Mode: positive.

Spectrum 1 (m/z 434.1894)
70.065 16 C4H8N+
72.081 25 C4H10N+
75.044 26 C3H7O2+
84.081 9 C5H10N+
111.044 10 C6H7O2+
127.087 16 C6H11N2O+
131.070 15 C6H11O3+
149.081 14 C6H13O4+
169.097 66 C8H13N2O2+
201.070 34
323.156 18
389.202 16
416.178 9 C17H30N5O3S2+ loss of H2O
434.189 100 C17H32N5O4S2+ precursor
Ion C17H32N5O4S2+, likely [M+H]+ of C17H31N5O4S2; structure open. A better scan would help confirm this. (p = 0.80). Eluted at 0.4 min.

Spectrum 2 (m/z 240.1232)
55.055 6 C4H7+ loss of C8H11NO4
70.065 7 C4H8N+ loss of C8H10O4
83.049 10 C5H7O+ loss of C7H11NO3
84.081 6 C5H10N+ loss of C7H8O4
85.065 19 C5H9O+ loss of C7H9NO3
101.060 14 C5H9O2+ loss of C7H9NO2
110.060 28 C6H8NO+ loss of C6H10O3
111.044 32 C6H7O2+ loss of C6H11NO2
130.087 13 C6H12NO2+ loss of C6H6O2
140.035 54 C6H6NO3+ loss of C6H12O
141.038 6
175.123 5
194.118 15 C11H16NO2+ loss of CH2O2
240.123 100 C12H18NO4+ precursor
[M+H]+ of C12H17NO4; a weak lead is O=C(O)C1(NCc2ccc(CO)o2)CCCC1 or something close to it. (p = 0.67). Eluted at 0.4 min.
Ranked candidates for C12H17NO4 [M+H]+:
- O=C(O)C1(NCc2ccc(CO)o2)CCCC1, p=44%
- none of these, p=56%

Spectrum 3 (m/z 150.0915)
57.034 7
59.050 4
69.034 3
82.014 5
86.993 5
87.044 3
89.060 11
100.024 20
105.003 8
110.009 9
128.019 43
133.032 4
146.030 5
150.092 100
Ion formula probably C9H12NO+. This ion alone may not settle the call. Eluted at 0.4 min.

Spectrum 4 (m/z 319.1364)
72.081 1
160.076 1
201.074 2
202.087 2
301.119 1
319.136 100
Ion formula C12H24NaO8+; adduct and structure open. A better scan would help confirm this. Eluted at 0.4 min.

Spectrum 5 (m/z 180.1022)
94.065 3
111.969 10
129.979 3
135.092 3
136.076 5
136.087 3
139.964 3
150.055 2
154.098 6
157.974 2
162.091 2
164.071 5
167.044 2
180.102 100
Ion C10H14NO2+, likely [M+H]+ of C10H13NO2; structure open. Eluted at 0.4 min.

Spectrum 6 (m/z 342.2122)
57.034 25 C3H5O+
69.034 12 C4H5O+
70.065 17
75.044 34 C3H7O2+
85.029 30 C4H5O2+
97.028 32 C5H5O2+
111.044 18 C6H7O2+
127.039 35 C6H7O3+
129.055 17 C6H9O3+
131.071 35 C6H11O3+
145.050 23 C6H9O4+ loss of C8H23NO4
149.081 22 C6H13O4+ loss of C8H19NO4
297.154 100 C12H25O8+ loss of C2H7N
298.158 14
Ion C14H32NO8+, likely [M+NH4]+ of C14H28O8; structure open. (p = 0.76). Eluted at 0.4 min.

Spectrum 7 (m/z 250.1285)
60.045 9 C2H6NO+ loss of C8H14O5
84.045 31 C4H6NO+ loss of C6H14O5
96.045 12 C5H6NO+ loss of C5H14O5
98.060 8 C5H8NO+ loss of C5H12O5
111.044 4 C6H7O2+ loss of C4H13NO4
126.055 100 C6H8NO2+ loss of C4H12O4
127.059 8
138.055 26 C7H8NO2+ loss of C3H12O4
141.055 5 C7H9O3+ loss of C3H11NO3
144.066 30 C6H10NO3+ loss of C4H10O3
168.066 6 C8H10NO3+ loss of C2H10O3
186.076 16 C8H12NO4+ loss of C2H8O2
204.087 14 C8H14NO5+ loss of C2H6O
234.123 5
Tentatively CCOC1OC(CO)C(O)C(O)C1NC(C)=O (C10H19NO6, [M+H]+). (p = 0.69). Eluted at 0.5 min.
Ranked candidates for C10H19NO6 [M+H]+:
- CCOC1OC(CO)C(O)C(O)C1NC(C)=O, p=69%
- none of these, p=31%

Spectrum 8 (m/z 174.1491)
58.066 7 C3H8N+ loss of C6H12O2
60.081 15 C3H10N+ loss of C6H10O2
84.044 7 C4H6NO+ loss of C5H14O
87.044 19 C4H7O2+ loss of C5H13N
100.076 8 C5H10NO+ loss of C4H10O
100.112 9 C6H14N+ loss of C3H6O2
106.992 7
115.076 20 C6H11O2+ loss of C3H9N
125.003 13
128.071 22
128.144 6 C8H18N+ loss of CH2O2
130.086 7 C6H12NO2+ loss of C3H8
156.066 7
174.149 100 C9H20NO2+ precursor
Ion formula C9H20NO2+; adduct and structure open. (p = 1.00). Eluted at 0.5 min.
Ranked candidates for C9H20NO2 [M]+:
- Butyrylcholine, CCCC(=O)OCC[N+](C)(C)C, p=8%
- [(2R)-2-hydroxy-4-oxohexyl]-trimethylazanium, CCC(=O)CC(O)C[N+](C)(C)C, p=4%
- none of these, p=88%

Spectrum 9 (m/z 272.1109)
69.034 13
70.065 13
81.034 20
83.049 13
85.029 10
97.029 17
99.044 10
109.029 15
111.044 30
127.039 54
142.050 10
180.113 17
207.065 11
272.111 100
Fragments with one fitting formula: 99.044 C5H7O2+, 85.029 C4H5O2+, 83.049 C5H7O+, 81.034 C5H5O+, 70.065 C4H8N+, 69.034 C4H5O+. Possible markers: 70.065 (proline immonium). Eluted at 0.5 min.

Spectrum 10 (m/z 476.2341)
57.034 3
59.050 4 C3H7O+
81.034 3
83.049 2
85.029 19 C4H5O2+
87.044 5 C4H7O2+
101.060 23 C5H9O2+
143.071 100 C7H11O3+
144.074 8
161.081 18 C7H13O4+
167.070 4 C9H11O3+
185.081 13 C9H13O4+
243.123 5 C12H19O5+
261.133 5 C12H21O6+
Ion C18H38NO13+, likely [M+NH4]+ of C18H34O13; structure open. (p = 0.81). Eluted at 0.5 min.

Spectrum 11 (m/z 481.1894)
57.034 2 C3H5O+
75.044 2 C3H7O2+
81.034 3 C5H5O+
83.049 1 C5H7O+
111.044 1 C6H7O2+
123.044 4 C7H7O2+
131.071 2 C6H11O3+
141.055 2 C7H9O3+
149.081 2 C6H13O4+
301.126 2 C12H22NaO7+ loss of C6H12O6
361.147 3 C14H26NaO9+ loss of C4H8O4
421.168 6 C16H30NaO11+ loss of C2H4O2
463.180 3 C18H32NaO12+ loss of H2O
481.189 100 C18H34NaO13+ precursor
Ion formula probably C18H34NaO13+. A better scan would help confirm this. (p = 0.69). Eluted at 0.5 min.

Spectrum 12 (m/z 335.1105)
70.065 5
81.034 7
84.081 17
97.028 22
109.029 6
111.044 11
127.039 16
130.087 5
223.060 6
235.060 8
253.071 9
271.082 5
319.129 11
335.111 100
Fragments with one fitting formula: 130.087 C6H12NO2+, 127.039 C6H7O3+, 111.044 C6H7O2+, 109.029 C6H5O2+, 97.028 C5H5O2+, 84.081 C5H10N+, 81.034 C5H5O+, 70.065 C4H8N+. Possible markers: 84.081 (lysine or pipecolate immonium), 70.065 (proline immonium). Eluted at 0.5 min.

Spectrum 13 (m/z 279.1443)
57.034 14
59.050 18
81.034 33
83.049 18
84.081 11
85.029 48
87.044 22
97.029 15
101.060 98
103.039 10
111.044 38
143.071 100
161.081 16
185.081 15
Fragments with one fitting formula: 143.071 C7H11O3+, 103.039 C4H7O3+, 101.060 C5H9O2+, 87.044 C4H7O2+, 85.029 C4H5O2+, 84.081 C5H10N+, 83.049 C5H7O+, 59.050 C3H7O+, 57.034 C3H5O+. Eluted at 0.5 min.

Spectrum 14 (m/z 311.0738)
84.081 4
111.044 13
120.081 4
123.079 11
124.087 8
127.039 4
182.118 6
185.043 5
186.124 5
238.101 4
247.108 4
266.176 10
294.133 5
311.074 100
Fragments with one fitting formula: 127.039 C6H7O3+, 124.087 C6H10N3+, 120.081 C8H10N+, 111.044 C6H7O2+, 84.081 C5H10N+. Possible markers: 120.081 (phenylalanine immonium), 84.081 (lysine or pipecolate immonium). Eluted at 0.5 min.

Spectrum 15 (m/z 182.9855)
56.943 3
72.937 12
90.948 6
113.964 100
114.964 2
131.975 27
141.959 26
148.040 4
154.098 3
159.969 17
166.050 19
Reads as inorganic or metal-containing ion. (p = 0.80). Eluted at 0.5 min.

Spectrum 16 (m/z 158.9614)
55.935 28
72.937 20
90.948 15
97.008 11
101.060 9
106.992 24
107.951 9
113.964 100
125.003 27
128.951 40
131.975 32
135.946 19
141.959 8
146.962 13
Reads as inorganic or metal-containing ion. (p = 0.80). Eluted at 0.5 min.

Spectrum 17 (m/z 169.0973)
70.066 18 C4H8N+ loss of C4H5NO2
81.070 14 C6H9+ loss of C2H4N2O2
100.112 25
109.065 29 C7H9O+ loss of CH4N2O
111.044 19 C6H7O2+ loss of C2H6N2
124.076 28 C7H10NO+ loss of CH3NO
125.071 13 C6H9N2O+ loss of C2H4O
125.108 20 C7H13N2+ loss of CO2
133.076 32 C8H9N2+ loss of 2 H2O
146.030 14
151.087 62 C8H11N2O+ loss of H2O
152.071 17 C8H10NO2+ loss of NH3
153.066 15 C7H9N2O2+ loss of CH4
169.097 100 C8H13N2O2+ precursor
Ion formula C8H13N2O2+; adduct and structure open. A better scan would help confirm this. (p = 0.97). Eluted at 0.5 min.

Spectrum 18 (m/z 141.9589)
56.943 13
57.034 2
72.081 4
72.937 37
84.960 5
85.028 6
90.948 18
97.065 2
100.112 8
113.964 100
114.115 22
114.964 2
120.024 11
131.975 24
Reads as inorganic or metal-containing ion. (p = 0.80). Eluted at 0.5 min.

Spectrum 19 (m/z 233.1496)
56.050 9 C3H6N+ loss of C7H15NO4
58.066 4
74.060 100 C3H8NO+ loss of C7H13NO3
75.064 3
86.097 29 C5H12N+ loss of C5H9NO4
101.060 3
101.071 6 C4H9N2O+ loss of C6H12O3
111.044 13 C6H7O2+ loss of C4H14N2O2
121.029 6 C7H5O2+ loss of C3H16N2O2
132.102 35 C6H14NO2+ loss of C4H7NO2
137.060 3
187.144 28 C9H19N2O2+ loss of CH2O2
215.139 7 C10H19N2O3+ loss of H2O
233.150 14 C10H21N2O4+ precursor
Ion C10H21N2O4+, likely [M+H]+ of C10H20N2O4; structure open. Likely class: Carboxylic acids and derivatives. (p = 0.96). Eluted at 0.5 min.
Ranked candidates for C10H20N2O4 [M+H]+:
- Threonylleucine, CC(C)CC(NC(=O)C(N)C(C)O)C(=O)O, p=30%
- Thr-Ile, CCC(C)C(NC(=O)C(N)C(C)O)C(=O)O, p=10%
- none of these, p=60%

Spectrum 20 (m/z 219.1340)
60.045 100 C2H6NO+ loss of C7H13NO3
74.060 27 C3H8NO+ loss of C6H11NO3
83.049 14 C5H7O+ loss of C4H12N2O3
86.097 59 C5H12N+ loss of C4H7NO4
90.977 12
110.060 11 C6H8NO+ loss of C3H11NO3
111.044 77 C6H7O2+ loss of C3H12N2O2
132.102 84 C6H14NO2+ loss of C3H5NO2
160.076 93
173.129 75 C8H17N2O2+ loss of CH2O2
174.055 10
174.091 9
202.087 14
219.134 22 C9H19N2O4+ precursor
[M+H]+ of C9H18N2O4; probably Serylleucine, CC(C)CC(NC(=O)C(N)CO)C(=O)O or a near isomer. Likely class: Carboxylic acids and derivatives. (p = 0.75). Eluted at 0.5 min.
Ranked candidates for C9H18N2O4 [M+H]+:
- Serylleucine, CC(C)CC(NC(=O)C(N)CO)C(=O)O, p=43%
- Ser-Ile, CCC(C)C(NC(=O)C(N)CO)C(=O)O, p=5%
- none of these, p=52%

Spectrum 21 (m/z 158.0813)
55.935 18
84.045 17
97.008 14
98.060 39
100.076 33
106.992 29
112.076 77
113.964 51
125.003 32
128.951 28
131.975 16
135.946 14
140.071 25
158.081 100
Ion C7H12NO3+, likely [M+H]+ of C7H11NO3; structure open. Eluted at 0.6 min.

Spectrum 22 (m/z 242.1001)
69.034 4 C4H5O+ loss of C5H12NNaO4
70.065 5 C4H8N+ loss of C5H9NaO5
83.049 4 C5H7O+ loss of C4H10NNaO4
86.097 4 C5H12N+ loss of C4H5NaO5
108.044 4 C6H6NO+ loss of C3H11NaO4
111.044 10 C6H7O2+ loss of C3H10NNaO3
112.037 11 C3H7NNaO2+ loss of C6H10O3
127.051 3
153.052 11 C6H10NaO3+ loss of C3H7NO2
153.102 4
154.050 8 C7H8NO3+ loss of C2H9NaO2
224.090 10 C9H15NNaO4+ loss of H2O
225.124 8
242.100 100 C9H17NNaO5+ precursor
Tentatively pantothenic acid, CC(C)(CO)C(O)C(=O)NCCC(=O)O (C9H17NO5, [M+Na]+). (p = 0.58). Eluted at 0.6 min.
Ranked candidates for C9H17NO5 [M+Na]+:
- pantothenic acid, CC(C)(CO)C(O)C(=O)NCCC(=O)O, p=58%
- none of these, p=42%

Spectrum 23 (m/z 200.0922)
94.065 9 C6H8N+ loss of C3H6O4
126.092 18 C7H12NO+ loss of C2H2O3
128.951 29
131.975 15
135.946 8
140.071 9 C7H10NO2+ loss of C2H4O2
146.962 11
154.086 100 C8H12NO2+ loss of CH2O2
155.090 12
156.102 38 C8H14NO2+ loss of CO2
157.105 9
158.962 11
182.082 30 C9H12NO3+ loss of H2O
200.092 34 C9H14NO4+ precursor
Ion formula probably C9H14NO4+. (p = 0.88). Eluted at 0.6 min.

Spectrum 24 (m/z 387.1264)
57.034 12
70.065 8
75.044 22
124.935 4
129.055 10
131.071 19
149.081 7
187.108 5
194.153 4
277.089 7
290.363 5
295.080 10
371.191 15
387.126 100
Fragments with one fitting formula: 149.081 C6H13O4+, 131.071 C6H11O3+, 129.055 C6H9O3+, 75.044 C3H7O2+, 70.065 C4H8N+, 57.034 C3H5O+. Possible markers: 70.065 (proline immonium). Eluted at 0.6 min.

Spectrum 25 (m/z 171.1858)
72.045 10
72.081 16 C4H10N+ loss of C6H13N
86.097 13 C5H12N+ loss of C5H11N
89.071 20
89.940 12
100.112 100 C6H14N+ loss of C4H9N
107.950 11
113.107 13 C6H13N2+ loss of C4H10
130.967 46
142.147 57
148.977 54
150.014 10
153.055 10
171.186 12 C10H23N2+ precursor
Ion C10H23N2+, likely [M+H]+ of C10H22N2; structure open. (p = 0.77). Eluted at 0.6 min.

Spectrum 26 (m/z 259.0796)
71.061 32 C3H7N2+ loss of C5H8N4S2
84.044 5
84.081 4
86.097 8 C5H12N+ loss of C3H3N5S2
130.050 5
132.102 5
155.039 42 C5H7N4S+ (*Cc1csc(N=C(N)N)n1)
189.027 100 C5H9N4S2+ (*SCc1csc(N=C(N)N)n1)
190.030 5
191.022 6
197.129 5
214.108 5
242.150 4
243.134 4
[M+H]+ of C8H14N6S2, probably N=C(N)CCSCc1csc(N=C(N)N)n1. Likely class: Azoles. (p = 0.70). Eluted at 0.6 min.
Ranked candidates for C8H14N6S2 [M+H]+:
- N=C(N)CCSCc1csc(N=C(N)N)n1, p=70%
- none of these, p=30%

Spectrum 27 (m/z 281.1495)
72.081 27 C4H10N+
84.081 5 C5H10N+ loss of C9H11NO4
110.071 6
119.049 7 C8H7O+ loss of C6H14N2O3
121.065 4 C8H9O+ loss of C6H12N2O3
122.071 6
123.079 19
124.087 9
136.076 100 C8H10NO+ loss of C6H11NO3
137.080 9
182.082 4 C9H12NO3+ loss of C5H9NO
235.145 4 C13H19N2O2+ loss of CH2O2
239.040 13
281.149 23 C14H21N2O4+ precursor
[M+H]+ of C14H20N2O4; a weak lead is Val-Tyr, CC(C)C(N)C(=O)NC(Cc1ccc(O)cc1)C(=O)O or something close to it. Likely class: Carboxylic acids and derivatives. (p = 0.66). Eluted at 0.6 min.
Ranked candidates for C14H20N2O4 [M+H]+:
- Val-Tyr, CC(C)C(N)C(=O)NC(Cc1ccc(O)cc1)C(=O)O, p=21%
- Tyrosyl-Valine, CC(C)C(NC(=O)C(N)Cc1ccc(O)cc1)C(=O)O, p=5%
- none of these, p=74%

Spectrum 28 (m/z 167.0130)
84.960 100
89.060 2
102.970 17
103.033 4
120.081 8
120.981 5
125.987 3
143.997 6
Reads as inorganic or metal-containing ion. (p = 0.80). Eluted at 0.6 min.

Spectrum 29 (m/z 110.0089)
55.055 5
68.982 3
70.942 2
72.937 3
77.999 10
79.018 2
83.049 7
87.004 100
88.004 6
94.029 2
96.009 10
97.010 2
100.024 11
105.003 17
Probably not a sample metabolite as such: magnesium adduct ion, MgC3H4NO2+. (p = 0.94). Eluted at 0.7 min.

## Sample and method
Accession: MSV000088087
